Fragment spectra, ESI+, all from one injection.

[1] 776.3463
116.0695,3 | 136.0743,19 = C8H10NO+ | 159.0760,13 = C6H11N2O3+ | 185.0898,3 | 187.0703,4 | 197.1268,10 = C10H17N2O2+ | 203.1019,100 = C8H15N2O4+ | 204.1059,6 | 205.1094,3 | 225.1222,15 = C11H17N2O3+ | 226.1263,4 | 229.1538,8 = C11H21N2O3+ | 233.1273,4 = C13H17N2O2+ | 261.1244,4 | 294.1429,4 | 340.1525,14 = C20H22NO4+ | 365.1792,5 | 366.1646,14 | 367.1720,3 | 383.1909,20 | 384.1926,5 | 385.1984,3 | 411.1877,78 | 412.1887,21 | 437.1930,31 | 438.1921,10 | 546.2515,10 | 574.2471,10.
Which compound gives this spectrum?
C35H50N7O13+; most likely C35H49N7O13 as [M+H]+. No structure assigned. Class: Polypeptides. Confidence 0.88. Elutes at 7.6 min.

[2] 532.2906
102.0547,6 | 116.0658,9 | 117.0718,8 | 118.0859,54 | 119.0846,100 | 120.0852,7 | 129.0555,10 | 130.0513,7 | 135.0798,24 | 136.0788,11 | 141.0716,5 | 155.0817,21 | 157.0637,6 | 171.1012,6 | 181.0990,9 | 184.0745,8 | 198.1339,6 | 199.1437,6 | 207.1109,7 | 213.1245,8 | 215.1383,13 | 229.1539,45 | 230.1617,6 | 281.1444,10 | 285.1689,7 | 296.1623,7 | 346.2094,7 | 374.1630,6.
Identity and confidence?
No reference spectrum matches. No confident formula. Small ions: 171.1012 C9H15O3+, 135.0798 C9H11O+, 119.0846 C9H11+, 118.0859 C5H12NO2+, 102.0547 C4H8NO2+. Elutes at 7.6 min.

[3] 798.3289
203.1038,4 | 217.0775,3 | 229.1563,11 | 230.1112,10 = C8H13N7Na+ | 244.1264,4 | 245.1131,3 | 257.1335,3 | 295.1592,4 = C10H23N4O6+ | 364.1493,3 | 372.1544,4 | 383.1508,3 | 397.1903,3 | 437.1914,14 | 438.1996,8 | 439.2411,3 | 441.1730,3 | 459.1837,25 | 460.1886,6 | 461.1892,4 | 485.1803,3 | 495.1946,3 | 556.2033,8 | 574.2116,17 | 711.2996,7 | 736.3196,3 | 780.3221,6 | 781.3452,3 | 798.3283,100 = C35H49N7NaO13+ (precursor).
Which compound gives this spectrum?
C35H49N7NaO13+; most likely C35H49N7O13 as [M+Na]+. No structure assigned. Another ion of the same compound would help confirm this. Confidence 0.71. Elutes at 7.7 min.

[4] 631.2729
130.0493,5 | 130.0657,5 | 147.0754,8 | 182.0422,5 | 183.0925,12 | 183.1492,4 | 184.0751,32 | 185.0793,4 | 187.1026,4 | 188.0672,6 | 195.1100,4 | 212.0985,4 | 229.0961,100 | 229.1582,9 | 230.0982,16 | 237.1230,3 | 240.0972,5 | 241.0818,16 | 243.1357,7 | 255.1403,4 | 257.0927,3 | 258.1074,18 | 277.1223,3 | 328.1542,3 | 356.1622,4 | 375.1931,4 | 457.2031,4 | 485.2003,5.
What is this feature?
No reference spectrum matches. No confident formula. Small ions: 147.0754 C5H11N2O3+, 130.0493 C5H8NO3+. Elutes at 7.8 min.

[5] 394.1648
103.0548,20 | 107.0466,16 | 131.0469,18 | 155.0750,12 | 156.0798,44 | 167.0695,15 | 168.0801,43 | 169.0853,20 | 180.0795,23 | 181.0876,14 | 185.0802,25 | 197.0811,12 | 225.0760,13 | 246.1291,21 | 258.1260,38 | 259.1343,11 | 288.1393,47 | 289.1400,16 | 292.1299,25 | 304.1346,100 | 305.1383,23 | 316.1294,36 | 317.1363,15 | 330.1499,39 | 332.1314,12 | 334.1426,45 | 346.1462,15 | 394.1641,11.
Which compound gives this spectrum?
Best ion formula, uncertain: C23H24NO5+. Elutes at 7.9 min.

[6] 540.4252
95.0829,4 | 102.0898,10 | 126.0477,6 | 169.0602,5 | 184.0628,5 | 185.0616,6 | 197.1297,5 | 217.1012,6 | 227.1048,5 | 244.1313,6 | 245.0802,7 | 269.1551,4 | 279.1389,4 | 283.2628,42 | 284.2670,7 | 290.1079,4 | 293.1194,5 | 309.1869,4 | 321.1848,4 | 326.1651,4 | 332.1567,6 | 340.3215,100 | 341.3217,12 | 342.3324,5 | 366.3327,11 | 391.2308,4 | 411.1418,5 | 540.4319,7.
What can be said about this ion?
Best ion formula, uncertain: C31H58NO6+. Elutes at 8.0 min.

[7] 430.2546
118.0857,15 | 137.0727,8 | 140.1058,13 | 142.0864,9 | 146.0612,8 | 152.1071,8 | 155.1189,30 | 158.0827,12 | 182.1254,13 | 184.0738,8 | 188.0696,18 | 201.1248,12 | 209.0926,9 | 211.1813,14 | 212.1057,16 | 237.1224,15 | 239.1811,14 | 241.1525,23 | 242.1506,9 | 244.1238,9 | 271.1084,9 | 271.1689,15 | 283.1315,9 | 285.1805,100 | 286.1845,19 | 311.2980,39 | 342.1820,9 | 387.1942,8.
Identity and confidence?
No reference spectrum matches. No confident formula. Small ions: 118.0857 C5H12NO2+. Elutes at 8.0 min.

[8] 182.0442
108.0436,57 = C6H6NO+ (loss of C2H2O3) | 109.0477,3 | 110.0503,2 | 118.0292,5 | 122.0584,1 | 126.0530,8 | 134.0607,2 | 136.0388,87 = C7H6NO2+ (loss of CH2O2) | 136.0715,1 | 137.0423,6 | 137.0971,1 | 154.0502,100 = C7H8NO3+ (loss of CO) | 155.0524,5 | 164.0346,1 | 177.0600,1 | 182.0456,5 = C8H8NO4+ (precursor).
What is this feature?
Best ion formula, uncertain: C8H8NO4+. The call may need more than this one scan. Confidence 0.81. Elutes at 8.1 min.

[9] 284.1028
106.0726,3 | 120.0762,3 | 143.0834,3 | 152.0694,5 = C8H10NO2+ | 163.0717,3 | 167.0597,24 = C11H7N2+ | 168.0631,9 | 168.1132,3 | 169.0615,3 | 175.1130,3 | 184.0575,3 | 185.0701,100 = C11H9N2O+ (loss of C4H5NO2) | 186.0743,19 | 187.0771,3 | 190.0972,3 | 191.0605,3 | 195.0542,4 = C12H7N2O+ (loss of C3H7NO2) | 203.0727,4 | 213.0649,48 = C12H9N2O2+ (loss of C3H5NO) | 214.0666,4 | 222.1110,4 | 227.1120,4 | 238.0946,28 | 239.0970,10 | 239.9812,3 | 240.1723,3 | 251.1470,3 | 252.0409,3.
What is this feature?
C15H14N3O3+; most likely C15H13N3O3 as [M+H]+. No structure assigned. A better scan would help confirm this. Confidence 0.70. Elutes at 8.2 min.

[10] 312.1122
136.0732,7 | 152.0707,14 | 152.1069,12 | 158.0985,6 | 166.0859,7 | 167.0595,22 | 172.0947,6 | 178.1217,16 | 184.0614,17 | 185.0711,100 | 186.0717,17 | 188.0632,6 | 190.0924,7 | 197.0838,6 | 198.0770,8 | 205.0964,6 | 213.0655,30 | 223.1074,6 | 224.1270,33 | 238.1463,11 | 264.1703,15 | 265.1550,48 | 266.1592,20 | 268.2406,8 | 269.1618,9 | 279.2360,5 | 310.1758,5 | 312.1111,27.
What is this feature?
Ion formula C20H14N3O+; adduct and structure open. A better scan would help confirm this. Elutes at 8.2 min.

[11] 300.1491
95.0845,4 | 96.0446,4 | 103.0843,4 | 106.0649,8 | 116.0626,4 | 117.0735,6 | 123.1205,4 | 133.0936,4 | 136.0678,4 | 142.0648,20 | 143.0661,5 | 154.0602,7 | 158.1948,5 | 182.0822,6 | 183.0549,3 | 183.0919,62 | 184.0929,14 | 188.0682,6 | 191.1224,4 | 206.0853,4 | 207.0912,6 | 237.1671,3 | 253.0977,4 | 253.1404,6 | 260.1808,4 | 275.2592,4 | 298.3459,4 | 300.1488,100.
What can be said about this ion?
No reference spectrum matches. No confident formula. Small ions: 154.0602 C6H8N3O2+, 142.0648 C10H8N+, 106.0649 C7H8N+, 96.0446 C5H6NO+, 95.0845 C7H11+. Elutes at 8.2 min.

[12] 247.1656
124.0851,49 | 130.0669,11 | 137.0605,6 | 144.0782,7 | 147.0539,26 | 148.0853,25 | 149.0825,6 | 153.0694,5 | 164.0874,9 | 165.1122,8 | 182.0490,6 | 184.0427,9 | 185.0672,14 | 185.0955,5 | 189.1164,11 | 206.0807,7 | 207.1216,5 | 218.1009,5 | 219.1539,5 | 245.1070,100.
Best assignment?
Best ion formula, uncertain: C12H19N6+. A better scan would help confirm this. Some main peaks are unassigned, so the spectrum may be mixed. Elutes at 8.2 min.

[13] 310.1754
105.0721,4 | 130.0686,5 | 136.0574,6 | 136.0793,5 | 149.0668,5 | 150.0826,6 | 151.0817,4 | 152.0706,14 = C8H10NO2+ | 165.1012,39 = C9H13N2O+ | 167.1167,11 = C9H15N2O+ | 169.0586,5 | 176.1035,5 | 178.1205,5 | 180.0675,6 | 192.0755,21 = C9H10N3O2+ | 193.0951,88 | 211.1066,8 = C10H15N2O3+ (loss of C5H9NO) | 221.1147,7 | 224.1250,9 | 228.1034,10 | 237.1594,7 = C13H21N2O2+ (loss of C2H3NO2) | 246.1134,8 | 264.1254,16 | 264.1700,100 = C14H22N3O2+ (loss of CH2O2) | 265.1046,5 | 265.1524,17 = C14H21N2O3+ (loss of CH3NO) | 266.1265,7 | 310.1767,31 = C15H24N3O4+ (precursor).
What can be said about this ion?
C15H24N3O4+; most likely C15H23N3O4 as [M+H]+. No structure assigned. Confidence 0.79. Elutes at 8.4 min.

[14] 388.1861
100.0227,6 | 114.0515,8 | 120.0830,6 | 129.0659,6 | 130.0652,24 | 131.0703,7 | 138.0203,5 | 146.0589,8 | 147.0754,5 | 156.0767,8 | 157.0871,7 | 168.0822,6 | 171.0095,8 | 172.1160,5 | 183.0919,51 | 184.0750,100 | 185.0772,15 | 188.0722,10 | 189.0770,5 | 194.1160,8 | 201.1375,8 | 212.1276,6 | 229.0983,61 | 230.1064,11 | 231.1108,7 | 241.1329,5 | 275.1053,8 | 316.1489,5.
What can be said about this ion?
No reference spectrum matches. No confident formula. Small ions: 147.0754 C5H11N2O3+, 130.0652 C9H8N+. Elutes at 8.5 min.

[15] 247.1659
96.0890,5 | 107.0610,5 | 112.1080,4 | 119.0740,5 | 122.0209,4 | 124.0862,100 = C6H10N3+ | 125.0897,12 | 130.0623,5 | 131.0556,4 | 136.0598,6 | 143.0507,5 | 146.1030,5 | 148.0861,19 = C8H10N3+ (loss of C4H9N3) | 150.0600,4 | 152.0746,5 | 156.0644,7 | 160.0908,4 | 165.1062,8 | 165.1281,4 | 189.1105,7 | 203.1139,6 | 206.0944,4.
Best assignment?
Best ion formula, uncertain: C12H19N6+. The call may need more than this one scan. Confidence 0.56. Elutes at 8.6 min.

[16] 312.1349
97.0533,6 | 103.0543,5 = C8H7+ | 121.0296,4 | 131.0468,8 | 136.0746,4 | 153.0667,7 | 167.0605,26 = C11H7N2+ | 168.0652,5 | 176.1082,4 | 181.0699,4 | 185.0698,100 = C11H9N2O+ | 186.0732,16 | 195.1126,5 | 213.0662,38 | 214.0676,8 | 218.1200,4 | 224.1267,4 | 246.1092,15 | 247.1100,5 | 248.1157,22 | 249.1160,7 | 264.1255,11 | 265.1264,7 | 265.1530,6 | 266.1281,59 = C16H16N3O+ (loss of CH2O2) | 267.1328,15 | 269.1467,5 | 282.1922,4.
What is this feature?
C17H18N3O3+; most likely C17H17N3O3 as [M+H]+. No structure assigned. A better scan would help confirm this. Confidence 0.81. Elutes at 8.7 min.
Chance of each structure for C17H17N3O3 [M+H]+: 11% CC(C)C(NC(=O)c1cc2c(cn1)[nH]c1ccccc12)C(=O)O | 3% CC(C)(C)n1c(O)c(C=C2C=Nc3ccccc32)c(=O)[nH]c1=O | 86% other

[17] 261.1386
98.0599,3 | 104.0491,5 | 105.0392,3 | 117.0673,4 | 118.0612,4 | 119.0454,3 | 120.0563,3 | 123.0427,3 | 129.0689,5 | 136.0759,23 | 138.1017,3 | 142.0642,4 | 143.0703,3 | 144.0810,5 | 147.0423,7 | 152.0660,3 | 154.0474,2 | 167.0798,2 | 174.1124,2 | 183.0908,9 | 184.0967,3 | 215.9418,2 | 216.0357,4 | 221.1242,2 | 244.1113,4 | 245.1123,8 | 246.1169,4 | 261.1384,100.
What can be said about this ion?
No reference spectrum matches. No confident formula. Losses from the precursor: NH3 to 244.1113, C6H6 to 183.0908. Small ions: 142.0642 C10H8N+, 138.1017 C7H12N3+, 129.0689 C10H9+, 104.0491 C7H6N+, 98.0599 C5H8NO+. Elutes at 8.7 min.

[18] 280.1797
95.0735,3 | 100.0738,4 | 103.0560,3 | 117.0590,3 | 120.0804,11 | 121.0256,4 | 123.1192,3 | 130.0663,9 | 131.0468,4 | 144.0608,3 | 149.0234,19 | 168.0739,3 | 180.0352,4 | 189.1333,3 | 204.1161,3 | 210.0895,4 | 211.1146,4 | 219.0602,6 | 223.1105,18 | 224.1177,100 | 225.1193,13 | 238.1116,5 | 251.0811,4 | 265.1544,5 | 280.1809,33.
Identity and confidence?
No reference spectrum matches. Tentative formulas, best first: C18H22N3+, score 0.08. Small ions: 120.0804 C8H10N+. Elutes at 8.8 min.

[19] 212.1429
95.0867,4 | 98.0480,6 | 107.0853,4 | 108.0480,4 | 113.0618,4 | 118.0637,6 = C8H8N+ (loss of C7H10) | 119.0477,4 | 119.0789,4 | 120.0809,100 = C8H10N+ (loss of C7H8) | 121.0858,6 | 134.0947,6 | 142.0418,5 | 146.1068,5 | 149.0705,4 | 150.0851,4 | 153.0663,10 | 158.0802,8 | 166.0689,6 | 166.0917,7 | 167.0601,4 | 168.0732,5 | 169.0869,20 = C12H11N+• | 170.0944,25 | 172.0570,4 | 184.0994,4 | 193.0733,7 | 194.0520,5 | 212.1428,53 = C15H18N+ (precursor).
What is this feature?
C15H18N+; most likely C15H17N as [M+H]+. No structure assigned. Confidence 0.88. Elutes at 8.8 min.

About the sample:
Sample origin: Cutibacterium acnes
Instrument: maXis
Preparation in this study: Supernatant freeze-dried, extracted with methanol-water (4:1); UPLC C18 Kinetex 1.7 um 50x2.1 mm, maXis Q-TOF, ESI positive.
Run details: extract: methanol-water (4:1); time: day 6; material: culture supernatant; medium: BHI broth, anaerobic; treatment: monoculture; strain: KPA171202
Title: C.acnes and S.aureus BHI coculture
